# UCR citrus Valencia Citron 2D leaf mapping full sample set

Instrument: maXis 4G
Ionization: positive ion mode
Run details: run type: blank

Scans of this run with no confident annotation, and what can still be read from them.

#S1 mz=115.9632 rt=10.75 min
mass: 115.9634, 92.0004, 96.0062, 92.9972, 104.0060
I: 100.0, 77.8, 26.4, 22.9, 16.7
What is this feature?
Likely inorganic or metal-containing ion. A better scan would help confirm this. Confidence 0.72.

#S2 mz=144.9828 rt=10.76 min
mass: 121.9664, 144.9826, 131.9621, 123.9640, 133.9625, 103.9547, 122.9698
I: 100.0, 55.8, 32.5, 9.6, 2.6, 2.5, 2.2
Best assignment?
Best ion formula, uncertain: C5H2N2NaS+. A better scan would help confirm this. Some main peaks are unassigned, so the spectrum may be mixed.

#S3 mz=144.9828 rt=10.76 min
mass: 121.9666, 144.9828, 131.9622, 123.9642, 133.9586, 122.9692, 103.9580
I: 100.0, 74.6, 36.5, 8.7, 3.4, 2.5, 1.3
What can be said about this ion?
Best ion formula, uncertain: C5H2N2NaS+. A better scan would help confirm this. Some main peaks are unassigned, so the spectrum may be mixed.

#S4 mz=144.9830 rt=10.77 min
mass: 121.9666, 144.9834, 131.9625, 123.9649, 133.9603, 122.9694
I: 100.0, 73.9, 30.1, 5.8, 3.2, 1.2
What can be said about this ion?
Best ion formula, uncertain: C5H2N2NaS+. A better scan would help confirm this. Some main peaks are unassigned, so the spectrum may be mixed.

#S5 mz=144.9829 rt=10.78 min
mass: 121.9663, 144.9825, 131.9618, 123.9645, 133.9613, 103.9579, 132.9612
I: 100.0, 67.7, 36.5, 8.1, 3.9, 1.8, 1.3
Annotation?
Best ion formula, uncertain: C5H2N2NaS+. A better scan would help confirm this. Some main peaks are unassigned, so the spectrum may be mixed.

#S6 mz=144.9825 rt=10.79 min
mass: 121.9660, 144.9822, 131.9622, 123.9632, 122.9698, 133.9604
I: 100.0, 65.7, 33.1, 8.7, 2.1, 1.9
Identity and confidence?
Likely inorganic or metal-containing ion. Confidence 0.80.

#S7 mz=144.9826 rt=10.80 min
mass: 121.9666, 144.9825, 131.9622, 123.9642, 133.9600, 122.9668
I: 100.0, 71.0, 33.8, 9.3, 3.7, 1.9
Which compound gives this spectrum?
Best ion formula, uncertain: C5H2N2NaS+. A better scan would help confirm this. Some main peaks are unassigned, so the spectrum may be mixed.

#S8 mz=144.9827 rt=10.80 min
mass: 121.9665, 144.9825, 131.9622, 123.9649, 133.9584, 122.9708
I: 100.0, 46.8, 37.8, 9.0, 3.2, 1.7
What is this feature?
Best ion formula, uncertain: C5H2N2NaS+. A better scan would help confirm this. Some main peaks are unassigned, so the spectrum may be mixed.

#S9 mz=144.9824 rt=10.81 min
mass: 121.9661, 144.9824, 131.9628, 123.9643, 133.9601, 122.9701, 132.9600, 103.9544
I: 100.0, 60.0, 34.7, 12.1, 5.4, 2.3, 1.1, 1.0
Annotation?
Likely inorganic or metal-containing ion. Confidence 0.80.

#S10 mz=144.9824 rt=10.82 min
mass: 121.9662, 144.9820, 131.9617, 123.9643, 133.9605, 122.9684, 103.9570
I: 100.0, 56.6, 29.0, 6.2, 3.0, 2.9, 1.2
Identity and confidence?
Likely inorganic or metal-containing ion. Confidence 0.80.

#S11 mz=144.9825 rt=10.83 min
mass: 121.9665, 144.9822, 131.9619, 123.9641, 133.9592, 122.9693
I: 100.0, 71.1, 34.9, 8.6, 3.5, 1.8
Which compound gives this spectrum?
Likely inorganic or metal-containing ion. Confidence 0.80.

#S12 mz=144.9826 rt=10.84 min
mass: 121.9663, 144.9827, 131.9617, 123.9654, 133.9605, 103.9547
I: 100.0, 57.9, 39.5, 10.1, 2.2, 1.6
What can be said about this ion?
Best ion formula, uncertain: C5H2N2NaS+. A better scan would help confirm this. Some main peaks are unassigned, so the spectrum may be mixed.

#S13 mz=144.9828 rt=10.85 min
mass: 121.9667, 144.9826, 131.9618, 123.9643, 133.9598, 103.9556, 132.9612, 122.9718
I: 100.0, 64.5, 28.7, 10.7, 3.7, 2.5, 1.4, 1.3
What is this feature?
Best ion formula, uncertain: C5H2N2NaS+. A better scan would help confirm this. Some main peaks are unassigned, so the spectrum may be mixed.

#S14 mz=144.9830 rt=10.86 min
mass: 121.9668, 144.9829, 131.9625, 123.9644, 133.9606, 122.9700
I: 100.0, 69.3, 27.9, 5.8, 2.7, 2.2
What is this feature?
Best ion formula, uncertain: C5H2N2NaS+. A better scan would help confirm this. Some main peaks are unassigned, so the spectrum may be mixed.

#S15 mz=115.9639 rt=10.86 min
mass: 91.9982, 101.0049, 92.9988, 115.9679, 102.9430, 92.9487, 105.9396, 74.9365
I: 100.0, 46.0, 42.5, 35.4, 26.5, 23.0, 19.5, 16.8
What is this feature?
Likely inorganic or metal-containing ion. A better scan would help confirm this. Confidence 0.76.

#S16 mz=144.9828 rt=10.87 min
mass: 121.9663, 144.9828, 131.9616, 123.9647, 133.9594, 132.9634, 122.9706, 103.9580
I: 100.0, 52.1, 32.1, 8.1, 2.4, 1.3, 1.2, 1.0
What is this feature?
Best ion formula, uncertain: C5H2N2NaS+. A better scan would help confirm this. Some main peaks are unassigned, so the spectrum may be mixed.

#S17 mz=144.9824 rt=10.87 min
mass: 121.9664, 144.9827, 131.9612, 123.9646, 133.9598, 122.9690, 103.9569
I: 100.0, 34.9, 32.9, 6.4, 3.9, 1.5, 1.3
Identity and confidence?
Likely inorganic or metal-containing ion. Confidence 0.80.

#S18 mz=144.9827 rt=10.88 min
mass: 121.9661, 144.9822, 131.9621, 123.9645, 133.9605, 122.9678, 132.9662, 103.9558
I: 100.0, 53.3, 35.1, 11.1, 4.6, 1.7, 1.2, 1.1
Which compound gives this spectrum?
Best ion formula, uncertain: C5H2N2NaS+. A better scan would help confirm this. Some main peaks are unassigned, so the spectrum may be mixed.

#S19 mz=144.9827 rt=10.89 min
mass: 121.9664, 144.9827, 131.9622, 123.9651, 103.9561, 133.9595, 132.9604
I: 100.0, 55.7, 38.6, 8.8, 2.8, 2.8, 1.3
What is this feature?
Best ion formula, uncertain: C5H2N2NaS+. A better scan would help confirm this. Some main peaks are unassigned, so the spectrum may be mixed.

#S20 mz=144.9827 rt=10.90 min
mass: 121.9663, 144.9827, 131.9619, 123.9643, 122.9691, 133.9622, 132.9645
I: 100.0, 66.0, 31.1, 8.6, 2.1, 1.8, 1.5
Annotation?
Best ion formula, uncertain: C5H2N2NaS+. A better scan would help confirm this. Some main peaks are unassigned, so the spectrum may be mixed.

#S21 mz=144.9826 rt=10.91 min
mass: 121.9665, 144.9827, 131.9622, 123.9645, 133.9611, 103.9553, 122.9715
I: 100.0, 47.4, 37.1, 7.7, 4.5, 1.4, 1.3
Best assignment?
Best ion formula, uncertain: C5H2N2NaS+. A better scan would help confirm this. Some main peaks are unassigned, so the spectrum may be mixed.

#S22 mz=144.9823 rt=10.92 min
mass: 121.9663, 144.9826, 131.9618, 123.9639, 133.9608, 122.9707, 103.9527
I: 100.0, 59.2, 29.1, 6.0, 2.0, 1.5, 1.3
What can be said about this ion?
Likely inorganic or metal-containing ion. Confidence 0.80.

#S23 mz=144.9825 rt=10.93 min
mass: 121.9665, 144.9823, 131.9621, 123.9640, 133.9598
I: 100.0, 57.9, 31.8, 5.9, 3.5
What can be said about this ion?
Likely inorganic or metal-containing ion. Confidence 0.80.

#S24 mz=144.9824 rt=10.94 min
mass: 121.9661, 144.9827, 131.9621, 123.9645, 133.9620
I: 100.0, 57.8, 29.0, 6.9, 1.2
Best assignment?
Likely inorganic or metal-containing ion. Confidence 0.80.

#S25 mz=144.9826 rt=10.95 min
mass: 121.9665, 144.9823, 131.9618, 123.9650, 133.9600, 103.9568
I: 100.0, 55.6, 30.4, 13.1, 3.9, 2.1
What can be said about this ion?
Best ion formula, uncertain: C2H7ClO3P+. A better scan would help confirm this. Some main peaks are unassigned, so the spectrum may be mixed.

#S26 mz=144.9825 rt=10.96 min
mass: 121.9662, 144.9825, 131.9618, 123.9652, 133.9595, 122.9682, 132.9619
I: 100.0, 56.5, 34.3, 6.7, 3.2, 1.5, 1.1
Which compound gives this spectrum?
Likely inorganic or metal-containing ion. Confidence 0.80.

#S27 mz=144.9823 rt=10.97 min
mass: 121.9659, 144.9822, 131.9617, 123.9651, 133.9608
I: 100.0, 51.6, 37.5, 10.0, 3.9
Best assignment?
Likely inorganic or metal-containing ion. Confidence 0.80.

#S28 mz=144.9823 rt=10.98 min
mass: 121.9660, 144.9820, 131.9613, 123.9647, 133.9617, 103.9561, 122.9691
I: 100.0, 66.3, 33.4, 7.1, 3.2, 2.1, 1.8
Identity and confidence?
Likely inorganic or metal-containing ion. Confidence 0.80.

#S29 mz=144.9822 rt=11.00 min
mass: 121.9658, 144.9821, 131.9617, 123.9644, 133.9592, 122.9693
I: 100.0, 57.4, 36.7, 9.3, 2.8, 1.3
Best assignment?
Likely inorganic or metal-containing ion. Confidence 0.80.

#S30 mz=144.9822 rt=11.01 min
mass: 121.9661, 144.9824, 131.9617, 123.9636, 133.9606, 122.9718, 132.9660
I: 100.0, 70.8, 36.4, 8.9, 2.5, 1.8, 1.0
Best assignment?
Likely inorganic or metal-containing ion. Confidence 0.80.
